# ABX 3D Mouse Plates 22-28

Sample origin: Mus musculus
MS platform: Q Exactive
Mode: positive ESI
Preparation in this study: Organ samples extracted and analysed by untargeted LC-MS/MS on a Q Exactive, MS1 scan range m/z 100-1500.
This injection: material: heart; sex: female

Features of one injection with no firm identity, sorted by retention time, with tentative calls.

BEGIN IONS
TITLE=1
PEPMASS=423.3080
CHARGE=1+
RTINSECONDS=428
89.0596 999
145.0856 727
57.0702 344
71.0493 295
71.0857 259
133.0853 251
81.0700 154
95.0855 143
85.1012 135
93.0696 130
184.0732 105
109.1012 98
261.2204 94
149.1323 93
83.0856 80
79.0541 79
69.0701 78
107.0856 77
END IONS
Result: Tentative composition C25H43O5+.
Peak formulas, by exact mass: m/z 57.0702 C4H9+; m/z 69.0701 C5H9+; m/z 71.0493 C4H7O+; m/z 71.0857 C5H11+; m/z 79.0541 C6H7+; m/z 81.0700 C6H9+; m/z 83.0856 C6H11+; m/z 85.1012 C6H13+; m/z 93.0696 C7H9+; m/z 95.0855 C7H11+; m/z 107.0856 C8H11+; m/z 109.1012 C8H13+; m/z 145.0856 C7H13O3+; m/z 149.1323 C11H17+; m/z 184.0732 C9H12O4+•; m/z 261.2204 C18H29O+

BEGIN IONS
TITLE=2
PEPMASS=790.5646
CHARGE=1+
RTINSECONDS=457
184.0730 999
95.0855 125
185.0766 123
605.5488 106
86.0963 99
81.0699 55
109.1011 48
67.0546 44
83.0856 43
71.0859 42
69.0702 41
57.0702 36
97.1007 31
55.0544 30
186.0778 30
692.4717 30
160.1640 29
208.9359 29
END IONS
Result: Small ions: 95.0855 C7H11+, 86.0963 C5H12N+, 81.0699 C6H9+.

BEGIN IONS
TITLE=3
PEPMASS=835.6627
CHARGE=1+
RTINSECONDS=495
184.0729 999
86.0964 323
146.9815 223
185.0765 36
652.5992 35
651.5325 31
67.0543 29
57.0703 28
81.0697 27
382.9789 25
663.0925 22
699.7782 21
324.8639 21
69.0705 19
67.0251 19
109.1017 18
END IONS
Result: Tentative composition C47H93N2NaO6P+.
Peak formulas, by exact mass: m/z 86.0964 C5H12N+; m/z 146.9815 C2H5NaO4P+

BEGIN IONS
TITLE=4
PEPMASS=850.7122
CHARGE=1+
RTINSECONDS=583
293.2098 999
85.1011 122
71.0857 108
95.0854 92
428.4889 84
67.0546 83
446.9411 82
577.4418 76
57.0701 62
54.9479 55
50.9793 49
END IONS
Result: Small ions: 95.0854 C7H11+, 85.1011 C6H13+, 71.0857 C5H11+, 67.0546 C5H7+, 57.0701 C4H9+.
